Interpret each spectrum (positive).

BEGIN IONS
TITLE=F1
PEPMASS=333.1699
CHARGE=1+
98.9843 100
121.1014 13 C9H13+
145.1016 12 C11H13+
159.1174 12 C12H15+
171.1172 17 C13H15+
176.9888 13
213.1274 15 C15H17O+
241.1223 14 C16H17O2+
259.1330 16 C16H19O3+
269.1559 13
273.1492 12 C17H21O3+
273.1837 15
287.1646 17 C18H23O3+
287.2008 19
297.1859 12
315.1594 28 C19H23O4+
315.1961 27
333.1690 75 precursor
END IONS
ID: Ion formula C19H25O5+; adduct and structure open. A better scan would help confirm this. Observed at 9.3 min.

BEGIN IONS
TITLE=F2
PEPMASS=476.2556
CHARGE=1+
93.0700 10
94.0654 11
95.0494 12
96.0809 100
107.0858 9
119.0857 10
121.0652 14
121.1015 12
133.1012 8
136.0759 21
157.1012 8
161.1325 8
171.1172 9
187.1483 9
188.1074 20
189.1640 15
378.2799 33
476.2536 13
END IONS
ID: Neutral losses: H3PO4 to 378.2799. Low-mass fragments fit 171.1172 C13H15+, 161.1325 C12H17+, 157.1012 C12H13+, 136.0759 C8H10NO+, 133.1012 C10H13+, 121.1015 C9H13+, 121.0652 C8H9O+, 119.0857 C9H11+, 107.0858 C8H11+, 96.0809 C6H10N+, 95.0494 C6H7O+, 94.0654 C6H8N+, 93.0700 C7H9+. Possible markers: 136.0759 (tyrosine immonium). Tentative formulas, best first: C26H39NO5P+ 0.10. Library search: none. Observed at 9.5 min.

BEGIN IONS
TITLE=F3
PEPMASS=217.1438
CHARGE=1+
79.0545 7 C6H7+
81.0702 7 C6H9+
83.0858 21 C6H11+
93.0700 9 C7H9+
97.1014 75 C7H13+
107.0857 31 C8H11+
125.0963 100 C8H13O+
135.0806 22 C9H11O+
153.0912 19 C9H13O2+
157.1225 8 C9H17O2+ from *CCCCCCCC(=O)OC
171.1018 5 C9H15O3+
203.1281 54 C10H19O4+
END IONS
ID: [M+H]+ of C11H20O4, probably Dimethyl azelate, COC(=O)CCCCCCCC(=O)OC. Observed at 9.3 min.
Structure candidates for C11H20O4 [M+H]+, most likely first: Dimethyl azelate, COC(=O)CCCCCCCC(=O)OC: 0.71 | 10-Methoxy-10-oxodecanoic acid, COC(=O)CCCCCCCCC(=O)O: 0.04 | not listed: 0.25

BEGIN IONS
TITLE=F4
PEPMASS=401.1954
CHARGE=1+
93.0701 7 C7H9+
95.0491 6 C6H7O+
95.0859 6 C7H11+
105.0702 6 C8H9+
107.0858 7 C8H11+
119.0857 7 C9H11+
145.1014 8 C11H13+
161.0965 7 C11H13O+
171.1180 7 C13H15+
187.1123 7 C13H15O+
209.1324 7 C16H17+
213.1286 6 C15H17O+
341.1760 6 C21H25O4+
355.1930 7
369.1700 9 C22H25O5+
383.1860 11 C23H27O5+
383.2233 9
401.1944 100 precursor
END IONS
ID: Ion formula probably C23H29O6+. A better scan would help confirm this. Observed at 9.0 min.

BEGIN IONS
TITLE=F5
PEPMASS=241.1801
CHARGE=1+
81.0702 51 C6H9+
83.0858 33 C6H11+
93.0700 34 C7H9+
95.0857 53 C7H11+
97.0649 41 C6H9O+
107.0857 49 C8H11+
109.1013 27 C8H13+
121.1013 68 C9H13+
131.0857 42 C10H11+
145.1013 33 C11H13+
147.1170 81 C11H15+
163.1120 26 C11H15O+
163.1483 44 C12H19+
181.1226 24 C11H17O2+
187.1485 69 C14H19+
200.2376 40
205.1595 23 C14H21O+
223.1696 100 C14H23O2+
END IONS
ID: A weak lead: FA 14:2;O, C14H24O3, [M+H]+. Observed at 9.2 min.

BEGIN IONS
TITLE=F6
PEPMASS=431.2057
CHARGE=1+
95.0858 9 C7H11+
105.0702 11 C8H9+
107.0859 13 C8H11+
111.0807 9 C7H11O+
119.0858 9 C9H11+
121.1014 10 C9H13+
133.1010 9 C10H13+
135.0808 10 C9H11O+
145.1012 8 C11H13+
147.0809 10 C10H11O+
157.1015 9 C12H13+
161.0967 8 C11H13O+
173.0965 10 C12H13O+
183.1176 9 C14H15+
185.1327 9 C14H17+
311.1645 9 C20H23O3+
399.1807 11 C23H27O6+
431.2091 100 precursor
END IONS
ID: Ion formula C24H31O7+; adduct and structure open. A better scan would help confirm this. Observed at 9.0 min.
Structure candidates for C24H30O7 [M+H]+, most likely first: COC(=O)C1CC23OC2C(=O)CCC3(C)C23OC2CC2(C)C(CCC24CCC(=O)O4)C13: 0.16 | COC(=O)C1CC2=CC(=O)CCC2(C)C23OC2CC2(C)C(CCC24CC(O)C(=O)O4)C13: 0.06 | Dhilirolide I, C=C1C2(C)CC3C(C)(O)C4=CC(=O)OC(C)(C)C4=CCC3(C)C1(C(=O)OC)C(=O)C2O: 0.03 | not listed: 0.75

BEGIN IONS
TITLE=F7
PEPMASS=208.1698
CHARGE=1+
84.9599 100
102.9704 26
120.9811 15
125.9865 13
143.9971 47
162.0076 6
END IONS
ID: Ion formula probably C13H22NO+. Another ion of the same compound would help confirm this. Much of the strong signal is not assigned to this ion. Observed at 9.2 min.

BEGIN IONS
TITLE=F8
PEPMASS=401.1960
93.0703 8 C7H9+
95.0858 7 C7H11+
107.0857 11 C8H11+
109.0651 8 C7H9O+
109.1014 9 C8H13+
119.0858 9 C9H11+
133.1015 12 C10H13+
143.0861 7 C11H11+
145.1016 10 C11H13+
151.0757 7 C9H11O2+
157.1017 9 C12H13+
159.1174 9 C12H15+
161.0963 7 C11H13O+
171.1173 8 C13H15+
173.0968 8 C12H13O+
320.1577 14
369.1703 9 C22H25O5+
401.1947 100 precursor
END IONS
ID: Ion formula probably C23H29O6+. Observed at 9.5 min.

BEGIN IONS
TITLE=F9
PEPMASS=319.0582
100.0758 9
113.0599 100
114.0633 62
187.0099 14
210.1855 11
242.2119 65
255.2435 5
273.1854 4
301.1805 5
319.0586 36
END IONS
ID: Low-mass fragments fit 113.0599 C6H9O2+, 100.0758 C5H10NO+. No formula scored well. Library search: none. Observed at 9.4 min.

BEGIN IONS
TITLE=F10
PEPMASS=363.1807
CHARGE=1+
107.0857 24 C8H11+
119.0860 19 C9H11+
121.1015 19 C9H13+
157.1015 20 C12H13+
197.1328 25 C15H17+
243.1386 23 C16H19O2+
257.1552 27
267.1381 23 C18H19O2+
271.1338 19 C17H19O3+
271.1671 22
285.1485 34 C18H21O3+
299.1662 19
303.1596 23 C18H23O4+
317.1758 21 C19H25O4+
331.1544 25 C19H23O5+
345.1724 31
345.2023 27
363.1794 100 precursor
END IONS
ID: Likely formula C20H26O6 ([M+H]+, ion C20H27O6+). Observed at 9.0 min.

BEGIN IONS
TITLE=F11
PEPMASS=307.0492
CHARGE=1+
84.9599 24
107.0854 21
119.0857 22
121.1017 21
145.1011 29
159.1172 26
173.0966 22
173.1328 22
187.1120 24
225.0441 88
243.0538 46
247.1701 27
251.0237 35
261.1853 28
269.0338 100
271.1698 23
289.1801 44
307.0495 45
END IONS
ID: Likely metal adduct ion. A better scan would help confirm this. Observed at 9.0 min.

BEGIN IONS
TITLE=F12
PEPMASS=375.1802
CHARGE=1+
105.0700 12 C8H9+
107.0857 13 C8H11+
109.0649 12 C7H9O+
119.0857 14 C9H11+
135.0807 11 C9H11O+
157.1015 13 C12H13+
171.1170 20 C13H15+
213.1277 14 C15H17O+
255.1378 13 C17H19O2+
269.1543 18 C18H21O2+
283.1710 12
297.1488 16 C19H21O3+
297.1854 19 C20H25O2+
329.1745 13 C20H25O4+
343.1547 17 C20H23O5+
357.1686 15
357.2067 27
375.1786 100 precursor
END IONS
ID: Ion formula C21H27O6+; adduct and structure open. Observed at 9.3 min.

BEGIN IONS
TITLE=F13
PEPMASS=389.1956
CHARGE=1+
93.0699 9 C7H9+
107.0857 11 C8H11+
123.0805 9 C8H11O+
133.1014 9 C10H13+
145.1016 10 C11H13+
157.1017 9 C12H13+
171.1173 10 C13H15+
195.1176 9 C15H15+
255.1390 10 C17H19O2+
283.1334 9 C18H19O3+
283.1701 9 C19H23O2+
311.1651 9 C20H23O3+
329.1766 9
343.1912 10 C21H27O4+
353.2117 10
357.1694 12 C21H25O5+
371.1842 16
389.1949 100 precursor
END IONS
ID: Ion formula C22H29O6+; adduct and structure open. Observed at 9.2 min.

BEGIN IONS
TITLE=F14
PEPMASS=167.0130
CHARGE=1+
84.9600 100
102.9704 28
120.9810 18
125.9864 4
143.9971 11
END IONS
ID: Likely inorganic or metal-containing ion. Observed at 9.3 min.

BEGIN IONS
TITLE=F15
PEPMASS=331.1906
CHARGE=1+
95.0859 15 C7H11+
98.9843 98
105.0335 25 C7H5O+
119.0858 15 C9H11+
157.1017 18 C12H13+
183.1172 19 C14H15+
185.1323 15 C14H17+
211.1482 17 C16H19+
225.1285 15 C16H17O+
239.1430 16 C17H19O+
267.1744 15 C19H23O+
271.1341 19 C17H19O3+
271.1679 25
285.1490 15 C18H21O3+
285.1856 36 C19H25O2+
299.1649 17 C19H23O3+
313.1808 42 C20H25O3+
331.1907 100 precursor
END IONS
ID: Ion formula C20H27O4+; adduct and structure open. Observed at 9.5 min.

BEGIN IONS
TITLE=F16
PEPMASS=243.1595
81.0701 16 C6H9+
91.0544 9 C7H7+
95.0857 6 C7H11+
97.0650 6 C6H9O+
105.0701 12 C8H9+
107.0856 7 C8H11+
119.0858 12 C9H11+
121.1013 10 C9H13+
123.1170 14 C9H15+
133.1015 7 C10H13+
147.1170 79 C11H15+
157.1014 16 C12H13+
165.1277 34 C11H17O+
175.1120 20 C12H15O+
193.1226 12 C12H17O2+
211.1329 7 C12H19O3+
226.0819 4
229.1440 100 C12H21O4+
END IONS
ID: A weak lead: FA 12:2;O2 methyl ester, C13H22O4, [M+H]+. Observed at 9.0 min.

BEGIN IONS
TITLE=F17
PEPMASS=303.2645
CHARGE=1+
81.0701 4 C6H9+
107.0858 4 C8H11+
163.1485 8 C12H19+
173.1329 6
180.1751 10
181.1591 5
226.1806 100 C13H24NO2+
243.1377 4
257.1542 6
258.2071 18 C14H28NO3+
259.1910 12
285.1492 4
END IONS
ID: Ion formula probably C16H35N2O3+. Observed at 9.2 min.

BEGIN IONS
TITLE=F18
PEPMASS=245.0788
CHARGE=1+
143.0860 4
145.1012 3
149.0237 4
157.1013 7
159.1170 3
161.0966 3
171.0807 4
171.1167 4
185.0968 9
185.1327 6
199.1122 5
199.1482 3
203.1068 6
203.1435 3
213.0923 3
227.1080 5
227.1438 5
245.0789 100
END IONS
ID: Ion formula probably C12H14NaO4+. Observed at 9.0 min.

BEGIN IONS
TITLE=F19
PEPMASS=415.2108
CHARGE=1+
81.0703 11 C6H9+
95.0858 12 C7H11+
107.0858 13 C8H11+
109.0651 12 C7H9O+
119.0857 59 C9H11+
121.1016 11 C9H13+
133.1015 10 C10H13+
145.1013 14 C11H13+
157.1019 10 C12H13+
159.1172 14 C12H15+
161.0964 11 C11H13O+
171.1169 11 C13H15+
183.1174 10 C14H15+
203.1068 11 C13H15O2+
355.1921 12
383.1453 22
397.2015 14 C24H29O5+
415.2112 100 precursor
END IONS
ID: [M+H]+ of C24H30O6; best candidate, uncertain: Eplerenone, COC(=O)C1CC2=CC(=O)CCC2(C)C23OC2CC2(C)C(CCC24CCC(=O)O4)C13. A better scan would help confirm this. Observed at 9.4 min.
Structure candidates for C24H30O6 [M+H]+, most likely first: Eplerenone, COC(=O)C1CC2=CC(=O)CCC2(C)C23OC2CC2(C)C(CCC24CCC(=O)O4)C13: 0.62 | Austinoneol, C=C1C2(C)CC3=C(C)C4(C=CC(=O)OC4(C)C)CCC3(C)C1(C(=O)OC)C(=O)C2O: 0.04 | not listed: 0.34

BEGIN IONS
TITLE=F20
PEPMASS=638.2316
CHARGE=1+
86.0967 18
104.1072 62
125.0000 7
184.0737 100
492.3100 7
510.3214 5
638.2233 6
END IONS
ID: Low-mass fragments fit 104.1072 C5H14NO+, 86.0967 C5H12N+. Possible markers: 104.1072 (choline). No formula scored well. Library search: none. Observed at 9.2 min.

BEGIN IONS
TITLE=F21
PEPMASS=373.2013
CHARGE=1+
95.0858 10 C7H11+
107.0859 11 C8H11+
109.0648 10 C7H9O+
133.1016 12 C10H13+
157.1015 13 C12H13+
161.0964 10 C11H13O+
171.1172 14 C13H15+
209.1332 10 C16H17+
253.1229 13 C17H17O2+
254.2480 32
267.1750 12 C19H23O+
295.1703 19 C20H23O2+
313.1443 10 C19H21O4+
313.1808 11 C20H25O3+
327.1966 12 C21H27O3+
341.1368 15
355.1913 15 C22H27O4+
373.2010 100 precursor
END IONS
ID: Ion formula C22H29O5+; adduct and structure open. Observed at 9.5 min.

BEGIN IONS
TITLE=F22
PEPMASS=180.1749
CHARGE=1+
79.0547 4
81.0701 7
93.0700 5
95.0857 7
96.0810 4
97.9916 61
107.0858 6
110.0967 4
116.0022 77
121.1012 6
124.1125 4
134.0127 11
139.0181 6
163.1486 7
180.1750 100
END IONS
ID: Ion formula C12H22N+; adduct and structure open. A better scan would help confirm this. Much of the strong signal is not assigned to this ion. Observed at 9.2 min.

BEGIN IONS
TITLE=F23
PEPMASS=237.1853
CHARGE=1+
95.0859 30 C7H11+
107.0858 52 C8H11+
109.1015 60 C8H13+
121.1014 63 C9H13+
135.1171 30 C10H15+
137.0965 58 C9H13O+
151.1122 38 C10H15O+
159.1174 39 C12H15+
161.1329 49 C12H17+
175.1491 28 C13H19+
177.1279 97 C12H17O+
177.1638 47 C13H21+
179.1432 46 C12H19O+
201.1636 31 C15H21+
205.1228 100
209.0599 53
219.1747 62 C15H23O+
237.1850 99 precursor
END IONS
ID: Ion formula C15H25O2+; adduct and structure open. Observed at 9.3 min.

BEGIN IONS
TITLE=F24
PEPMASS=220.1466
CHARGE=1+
81.0702 11 C6H9+
83.0858 41 C6H11+
86.0603 9 C4H8NO+
93.0701 14 C7H9+
95.0856 9 C7H11+
97.0650 14 C6H9O+
97.1013 7 C7H13+
100.0758 16 C5H10NO+
107.0857 15 C8H11+
109.1014 9 C8H13+
111.0806 14 C7H11O+
114.0916 15 C6H12NO+
121.1014 10
125.1329 6 C9H17+
149.1328 47
167.1433 24
184.1699 19 C11H22NO+
220.1470 100 precursor
END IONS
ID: Ion formula probably C11H23ClNO+. Observed at 9.4 min.

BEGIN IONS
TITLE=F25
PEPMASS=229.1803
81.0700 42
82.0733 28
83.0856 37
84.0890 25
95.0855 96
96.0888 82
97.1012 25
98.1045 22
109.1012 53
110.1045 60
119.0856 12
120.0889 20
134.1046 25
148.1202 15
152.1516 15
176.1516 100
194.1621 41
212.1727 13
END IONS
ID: Likely formula C13H24O3 ([M+H]+, ion C13H25O3+). Much of the strong signal is not assigned to this ion. Observed at 9.4 min.

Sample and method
Source given for the study: environmental samples
MS platform: Q Exactive
Preparation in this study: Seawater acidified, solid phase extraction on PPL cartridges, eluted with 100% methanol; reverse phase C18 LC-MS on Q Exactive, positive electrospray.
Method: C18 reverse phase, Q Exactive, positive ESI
Extract: solid phase extraction (PPL), methanol
Material: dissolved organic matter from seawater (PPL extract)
Data set: Lab ETNP 2017 and 2018
Repository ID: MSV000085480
